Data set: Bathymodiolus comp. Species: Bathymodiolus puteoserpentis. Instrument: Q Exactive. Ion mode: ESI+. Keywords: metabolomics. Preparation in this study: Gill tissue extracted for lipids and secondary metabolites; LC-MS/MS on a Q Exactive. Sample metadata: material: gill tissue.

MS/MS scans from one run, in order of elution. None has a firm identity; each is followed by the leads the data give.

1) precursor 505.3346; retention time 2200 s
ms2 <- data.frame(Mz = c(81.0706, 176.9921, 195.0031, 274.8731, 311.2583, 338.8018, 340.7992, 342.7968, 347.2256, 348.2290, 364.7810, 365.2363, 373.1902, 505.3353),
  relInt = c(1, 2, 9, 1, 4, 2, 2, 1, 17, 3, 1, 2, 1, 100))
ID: Composition C24H50NaO9+; not identified further. Another ion of the same compound would help confirm this.

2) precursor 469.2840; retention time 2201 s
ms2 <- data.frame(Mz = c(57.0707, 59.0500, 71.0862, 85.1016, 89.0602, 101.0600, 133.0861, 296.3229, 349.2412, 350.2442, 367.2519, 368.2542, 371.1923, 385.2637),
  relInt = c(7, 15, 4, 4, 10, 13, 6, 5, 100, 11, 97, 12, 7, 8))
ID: Low-mass fragments fit 133.0861 C6H13O3+, 101.0600 C5H9O2+, 89.0602 C4H9O2+, 59.0500 C3H7O+, 57.0707 C4H9+. Ranked ion formulas (unconfirmed): C23H41N4O4S+ (score 0.10, explains 88%).

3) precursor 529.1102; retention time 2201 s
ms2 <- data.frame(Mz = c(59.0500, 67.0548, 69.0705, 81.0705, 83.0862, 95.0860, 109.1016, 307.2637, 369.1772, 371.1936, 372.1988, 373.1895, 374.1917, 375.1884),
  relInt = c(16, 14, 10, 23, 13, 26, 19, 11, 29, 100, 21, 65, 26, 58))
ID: Low-mass fragments fit 109.1016 C8H13+, 95.0860 C7H11+, 83.0862 C6H11+, 81.0705 C6H9+, 69.0705 C5H9+, 67.0548 C5H7+.

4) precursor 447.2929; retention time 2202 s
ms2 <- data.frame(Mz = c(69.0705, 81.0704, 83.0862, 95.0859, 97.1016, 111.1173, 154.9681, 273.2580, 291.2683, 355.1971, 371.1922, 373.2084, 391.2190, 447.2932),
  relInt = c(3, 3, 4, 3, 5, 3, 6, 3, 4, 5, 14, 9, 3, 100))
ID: Composition C21H44NaO8+; not identified further. Another ion of the same compound would help confirm this.

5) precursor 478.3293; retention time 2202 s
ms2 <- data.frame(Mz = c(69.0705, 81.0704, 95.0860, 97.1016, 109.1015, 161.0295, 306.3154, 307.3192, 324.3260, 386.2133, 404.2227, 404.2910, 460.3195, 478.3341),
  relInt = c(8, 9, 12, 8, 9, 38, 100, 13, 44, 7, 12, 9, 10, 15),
  assignment = c("C5H9+", "C6H9+", "C7H11+", "C7H13+", "C8H13+", NA, "C21H40N+", NA, "C21H42NO+", NA, NA, NA, "C24H47NO5P+", "C24H49NO6P+ precursor"))
ID: Likely the lipid LPE O-19:2 (C24H48NO6P, [M+H]+). (p = 0.83)

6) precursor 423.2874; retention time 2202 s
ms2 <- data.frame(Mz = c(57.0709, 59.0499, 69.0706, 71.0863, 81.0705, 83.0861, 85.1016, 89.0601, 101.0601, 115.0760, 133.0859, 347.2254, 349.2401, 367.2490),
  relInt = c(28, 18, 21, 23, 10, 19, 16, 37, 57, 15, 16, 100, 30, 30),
  assignment = c("C4H9+", "C3H7O+", "C5H9+", "C5H11+", "C6H9+", "C6H11+", "C6H13+", NA, "C5H9O2+", "C6H11O2+", NA, NA, NA, NA))
ID: Composition C23H44KO4+; not identified further. Another ion of the same compound would help confirm this. (p = 0.96)

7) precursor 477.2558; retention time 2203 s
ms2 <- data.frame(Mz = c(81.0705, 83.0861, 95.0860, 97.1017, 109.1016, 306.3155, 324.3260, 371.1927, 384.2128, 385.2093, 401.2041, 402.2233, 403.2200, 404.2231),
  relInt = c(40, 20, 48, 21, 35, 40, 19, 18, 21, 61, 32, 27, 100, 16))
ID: Low-mass fragments fit 109.1016 C8H13+, 97.1017 C7H13+, 95.0860 C7H11+, 83.0861 C6H11+, 81.0705 C6H9+. Ranked ion formulas (unconfirmed): C20H37N4O9+ (score 0.09, explains 77%).

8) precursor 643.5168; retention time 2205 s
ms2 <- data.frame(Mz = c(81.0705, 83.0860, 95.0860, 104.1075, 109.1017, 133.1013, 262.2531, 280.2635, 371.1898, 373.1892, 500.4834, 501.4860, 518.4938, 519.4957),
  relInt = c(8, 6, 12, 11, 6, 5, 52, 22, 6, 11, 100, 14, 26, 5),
  assignment = c("C6H9+", "C6H11+", "C7H11+", "C5H14NO+", "C8H13+", "C10H13+", "C18H32N+", "C18H34NO+", NA, NA, "C34H62NO+", NA, "C34H64NO2+", NA))
ID: Tentatively CCCCCCCCCC=CCCC=CC(O)C(COP(=O)(O)CCN)NC(=O)CCCCCCCCCCCCCCC or a related isomer (C36H71N2O5P, [M+H]+). Likely class: Sphingolipids. (p = 0.52).
Structure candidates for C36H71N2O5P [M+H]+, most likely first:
  CCCCCCCCCC=CCCC=CC(O)C(COP(=O)(O)CCN)NC(=O)CCCCCCCCCCCCCCC, p=0.38
  not listed, p=0.62

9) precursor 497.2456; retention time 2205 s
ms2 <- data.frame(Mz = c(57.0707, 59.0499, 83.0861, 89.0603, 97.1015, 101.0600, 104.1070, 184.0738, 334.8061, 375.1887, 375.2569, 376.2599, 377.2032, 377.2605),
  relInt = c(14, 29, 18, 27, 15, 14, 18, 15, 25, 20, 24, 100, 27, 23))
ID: Low-mass fragments fit 104.1070 C5H14NO+, 101.0600 C5H9O2+, 97.1015 C7H13+, 89.0603 C4H9O2+, 83.0861 C6H11+, 59.0499 C3H7O+, 57.0707 C4H9+.

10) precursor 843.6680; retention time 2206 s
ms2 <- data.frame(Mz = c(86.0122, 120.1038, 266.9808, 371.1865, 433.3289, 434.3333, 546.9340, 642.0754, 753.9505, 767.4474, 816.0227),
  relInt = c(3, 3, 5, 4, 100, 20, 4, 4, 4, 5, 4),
  assignment = c(NA, NA, NA, NA, "C25H46NaO4+", NA, NA, NA, NA, NA, NA))
ID: Tentatively the lipid MG 22:2 (C25H46O4, [2M+Na]+). Another ion of the same compound would help confirm this. (p = 0.87)

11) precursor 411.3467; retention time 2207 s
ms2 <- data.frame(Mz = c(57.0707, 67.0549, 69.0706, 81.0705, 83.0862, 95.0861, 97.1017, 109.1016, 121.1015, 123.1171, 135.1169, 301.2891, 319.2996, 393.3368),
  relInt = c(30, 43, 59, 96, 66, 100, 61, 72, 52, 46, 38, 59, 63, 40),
  assignment = c("C4H9+", "C5H7+", "C5H9+", "C6H9+", "C6H11+", "C7H11+", "C7H13+", "C8H13+", "C9H13+", "C9H15+", "C10H15+", "C22H37+", "C22H39O+", "C25H45O3+"))
ID: Ion C25H47O4+, likely [M+H]+ of C25H46O4; structure open. Likely class: Glycerolipids. (p = 0.96)

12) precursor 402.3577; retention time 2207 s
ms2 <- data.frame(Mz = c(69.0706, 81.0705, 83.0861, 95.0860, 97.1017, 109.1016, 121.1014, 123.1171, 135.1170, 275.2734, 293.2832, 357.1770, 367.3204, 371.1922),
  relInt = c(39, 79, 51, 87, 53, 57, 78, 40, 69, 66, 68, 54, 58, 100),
  assignment = c("C5H9+", "C6H9+", "C6H11+", "C7H11+", "C7H13+", "C8H13+", "C9H13+", "C9H15+", "C10H15+", "C20H35+", NA, NA, NA, NA))
ID: Composition C23H48NO4+; not identified further. (p = 1.00)

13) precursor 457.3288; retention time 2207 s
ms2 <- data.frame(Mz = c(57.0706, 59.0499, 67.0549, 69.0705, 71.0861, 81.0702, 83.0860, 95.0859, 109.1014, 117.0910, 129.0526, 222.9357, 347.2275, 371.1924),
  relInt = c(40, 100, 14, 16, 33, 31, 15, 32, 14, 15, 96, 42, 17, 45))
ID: Low-mass fragments fit 109.1014 C8H13+, 95.0859 C7H11+, 83.0860 C6H11+, 81.0702 C6H9+, 71.0861 C5H11+, 69.0705 C5H9+, 67.0549 C5H7+, 59.0499 C3H7O+, 57.0706 C4H9+.

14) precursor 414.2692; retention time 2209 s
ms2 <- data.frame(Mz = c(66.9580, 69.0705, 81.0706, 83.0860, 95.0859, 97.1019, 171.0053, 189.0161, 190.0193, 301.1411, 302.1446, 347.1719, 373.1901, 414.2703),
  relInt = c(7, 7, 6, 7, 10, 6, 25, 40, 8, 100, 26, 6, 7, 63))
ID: Likely Dioctyl Phthalate, CCCCCCCCOC(=O)c1ccccc1C(=O)OCCCCCCCC or a close isomer (C24H38O4, [M+Na]+). What was isolated is the M+1 isotope of that ion. (p = 0.85)

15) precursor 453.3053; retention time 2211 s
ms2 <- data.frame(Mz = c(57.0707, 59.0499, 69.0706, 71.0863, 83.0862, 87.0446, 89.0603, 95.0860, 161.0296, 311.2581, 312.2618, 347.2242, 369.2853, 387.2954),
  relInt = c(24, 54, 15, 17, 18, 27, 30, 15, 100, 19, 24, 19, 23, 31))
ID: Low-mass fragments fit 95.0860 C7H11+, 89.0603 C4H9O2+, 87.0446 C4H7O2+, 83.0862 C6H11+, 71.0863 C5H11+, 69.0706 C5H9+, 59.0499 C3H7O+, 57.0707 C4H9+.

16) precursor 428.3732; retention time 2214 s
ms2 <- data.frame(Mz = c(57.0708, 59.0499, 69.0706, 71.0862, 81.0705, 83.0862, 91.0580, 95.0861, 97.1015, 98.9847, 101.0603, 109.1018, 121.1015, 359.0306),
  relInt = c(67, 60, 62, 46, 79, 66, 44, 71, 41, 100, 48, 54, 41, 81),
  assignment = c("C4H9+", "C3H7O+", "C5H9+", "C5H11+", "C6H9+", "C6H11+", NA, "C7H11+", "C7H13+", NA, "C5H9O2+", "C8H13+", "C9H13+", NA))
ID: Ion C25H50NO4+, likely [M+NH4]+ of C25H46O4; structure open. (p = 0.77)

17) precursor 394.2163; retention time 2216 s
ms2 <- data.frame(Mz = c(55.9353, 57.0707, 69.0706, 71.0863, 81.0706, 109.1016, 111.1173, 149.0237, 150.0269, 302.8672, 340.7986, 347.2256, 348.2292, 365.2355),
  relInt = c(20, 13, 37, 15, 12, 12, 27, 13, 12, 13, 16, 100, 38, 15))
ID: Low-mass fragments fit 111.1173 C8H15+, 109.1016 C8H13+, 81.0706 C6H9+, 71.0863 C5H11+, 69.0706 C5H9+, 57.0707 C4H9+.

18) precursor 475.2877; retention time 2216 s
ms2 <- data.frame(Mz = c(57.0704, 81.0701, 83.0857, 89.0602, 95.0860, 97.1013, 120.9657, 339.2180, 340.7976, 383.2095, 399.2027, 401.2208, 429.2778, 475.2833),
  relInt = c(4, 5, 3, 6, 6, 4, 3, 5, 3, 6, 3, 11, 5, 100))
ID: Low-mass fragments fit 97.1013 C7H13+, 95.0860 C7H11+, 89.0602 C4H9O2+, 83.0857 C6H11+, 81.0701 C6H9+, 57.0704 C4H9+.

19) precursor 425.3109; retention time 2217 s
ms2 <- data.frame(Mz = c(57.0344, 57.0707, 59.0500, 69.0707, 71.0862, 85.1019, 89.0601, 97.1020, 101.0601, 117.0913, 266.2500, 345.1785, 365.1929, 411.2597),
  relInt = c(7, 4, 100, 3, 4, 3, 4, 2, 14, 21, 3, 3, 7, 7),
  assignment = c("C3H5O+", "C4H9+", "C3H7O+", NA, NA, NA, NA, NA, "C5H9O2+", "C6H13O2+", NA, NA, NA, NA))
ID: [M+H]+ of C21H44O8, probably PPG (7), CC(O)COC(C)COC(C)COC(C)COC(C)COC(C)COC(C)CO. Likely class: Organooxygen compounds. (p = 0.71).
Structure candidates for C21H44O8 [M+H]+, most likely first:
  PPG (7), CC(O)COC(C)COC(C)COC(C)COC(C)COC(C)COC(C)CO, p=0.71
  not listed, p=0.29

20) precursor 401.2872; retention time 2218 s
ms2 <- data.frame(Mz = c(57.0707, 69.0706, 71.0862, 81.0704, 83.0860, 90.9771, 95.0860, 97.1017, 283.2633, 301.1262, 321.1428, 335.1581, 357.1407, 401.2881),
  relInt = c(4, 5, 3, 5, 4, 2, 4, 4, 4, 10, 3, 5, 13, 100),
  assignment = c("C4H9+", "C5H9+", "C5H11+", "C6H9+", "C6H11+", NA, "C7H11+", "C7H13+", NA, NA, NA, NA, NA, "C18H37N6O4+ precursor"))
ID: Ion formula probably C18H37N6O4+. The call may need more than this one scan. (p = 0.55)

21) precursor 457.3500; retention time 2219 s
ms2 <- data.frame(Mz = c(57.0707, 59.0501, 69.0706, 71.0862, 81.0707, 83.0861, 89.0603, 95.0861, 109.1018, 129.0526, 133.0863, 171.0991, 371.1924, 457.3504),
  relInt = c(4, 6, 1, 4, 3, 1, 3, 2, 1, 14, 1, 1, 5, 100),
  assignment = c("C4H9+", "C3H7O+", "C5H9+", "C5H11+", "C6H9+", "C6H11+", NA, "C7H11+", "C8H13+", "C4H10NaO3+", NA, "C7H16NaO3+", NA, "C24H50NaO6+ precursor"))
ID: Ion formula probably C24H50NaO6+. (p = 0.61)

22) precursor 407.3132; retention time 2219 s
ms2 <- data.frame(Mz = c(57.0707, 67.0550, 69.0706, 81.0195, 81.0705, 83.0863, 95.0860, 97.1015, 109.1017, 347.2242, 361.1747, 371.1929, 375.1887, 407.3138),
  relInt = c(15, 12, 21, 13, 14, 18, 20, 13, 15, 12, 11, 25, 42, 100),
  assignment = c("C4H9+", "C5H7+", "C5H9+", "CH5O4+", "C6H9+", "C6H11+", "C7H11+", "C7H13+", "C8H13+", NA, NA, NA, NA, "C23H44NaO4+ precursor"))
ID: Composition C23H44NaO4+; not identified further. Likely class: Glycerolipids. Another ion of the same compound would help confirm this. (p = 0.94)

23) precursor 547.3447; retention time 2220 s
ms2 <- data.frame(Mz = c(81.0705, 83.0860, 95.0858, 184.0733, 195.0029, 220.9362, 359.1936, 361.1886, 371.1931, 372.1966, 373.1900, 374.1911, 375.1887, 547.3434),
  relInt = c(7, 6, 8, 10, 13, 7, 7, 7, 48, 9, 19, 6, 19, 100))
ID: Low-mass fragments fit 95.0858 C7H11+, 83.0860 C6H11+, 81.0705 C6H9+.

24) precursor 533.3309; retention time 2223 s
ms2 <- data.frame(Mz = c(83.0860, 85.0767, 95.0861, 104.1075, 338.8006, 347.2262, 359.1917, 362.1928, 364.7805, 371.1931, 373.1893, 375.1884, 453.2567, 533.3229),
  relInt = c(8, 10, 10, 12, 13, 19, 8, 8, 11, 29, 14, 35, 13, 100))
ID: Low-mass fragments fit 104.1075 C5H14NO+, 95.0861 C7H11+, 85.0767 C4H9N2+, 83.0860 C6H11+.

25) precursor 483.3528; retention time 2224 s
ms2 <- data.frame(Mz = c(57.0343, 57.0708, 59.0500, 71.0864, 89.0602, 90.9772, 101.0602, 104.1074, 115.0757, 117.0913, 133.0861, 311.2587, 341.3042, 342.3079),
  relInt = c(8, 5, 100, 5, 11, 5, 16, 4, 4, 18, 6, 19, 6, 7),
  assignment = c("C3H5O+", "C4H9+", "C3H7O+", "C5H11+", "C4H9O2+", NA, "C5H9O2+", NA, "C6H11O2+", "C6H13O2+", "C6H13O3+", NA, NA, NA))
ID: Likely PPG (8), CC(O)COC(C)COC(C)COC(C)COC(C)COC(C)COC(C)COC(C)CO or a close isomer (C24H50O9, [M+H]+). Likely class: Organooxygen compounds. (p = 0.81).
Structure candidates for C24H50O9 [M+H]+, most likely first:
  PPG (8), CC(O)COC(C)COC(C)COC(C)COC(C)COC(C)COC(C)COC(C)CO, p=0.23
  CC(O)COC(C)COC(C)COC(C)COCC(C)OCC(C)OCC(C)OCC(C)O, p=0.13
  not listed, p=0.64

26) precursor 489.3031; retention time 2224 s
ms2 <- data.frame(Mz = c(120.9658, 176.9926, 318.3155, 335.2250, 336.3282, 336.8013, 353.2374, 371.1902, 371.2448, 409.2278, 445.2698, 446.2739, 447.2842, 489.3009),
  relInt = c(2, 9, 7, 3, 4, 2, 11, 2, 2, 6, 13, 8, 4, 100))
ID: Unknown.

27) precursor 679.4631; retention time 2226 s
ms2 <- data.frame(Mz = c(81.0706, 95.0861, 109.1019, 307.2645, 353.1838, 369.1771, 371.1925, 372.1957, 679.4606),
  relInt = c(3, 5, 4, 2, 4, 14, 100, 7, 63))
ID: Ranked ion formulas (unconfirmed): C36H63N4O8+ (score 0.11, explains 96%).

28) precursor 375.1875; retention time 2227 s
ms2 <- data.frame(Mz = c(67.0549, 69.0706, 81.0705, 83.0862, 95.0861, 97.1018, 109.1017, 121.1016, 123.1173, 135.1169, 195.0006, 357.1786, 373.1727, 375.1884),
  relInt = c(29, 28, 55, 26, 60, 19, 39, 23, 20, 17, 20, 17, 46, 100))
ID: Neutral losses: H2O to 357.1786. Ranked ion formulas (unconfirmed): C15H27N4O7+ (score 0.65, explains 96%); C21H25F2N2O2+ (score 0.10, explains 96%). Top candidate: [M+H]+ of C15H26N4O7. If C15H27N4O7+: fragments: 357.1786 C15H25N4O6+, 135.1169 C10H15+, 123.1173 C9H15+, 121.1016 C9H13+, 109.1017 C8H13+, 97.1018 C7H13+, 95.0861 C7H11+, 83.0862 C6H11+, 81.0705 C6H9+, 69.0706 C5H9+, 67.0549 C5H7+.

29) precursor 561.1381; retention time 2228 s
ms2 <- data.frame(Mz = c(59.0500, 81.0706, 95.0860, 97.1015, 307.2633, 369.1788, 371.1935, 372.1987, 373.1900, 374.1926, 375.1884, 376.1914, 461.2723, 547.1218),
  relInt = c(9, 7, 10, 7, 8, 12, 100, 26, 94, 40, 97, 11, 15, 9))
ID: Low-mass fragments fit 97.1015 C7H13+, 95.0860 C7H11+, 81.0706 C6H9+, 59.0500 C3H7O+.
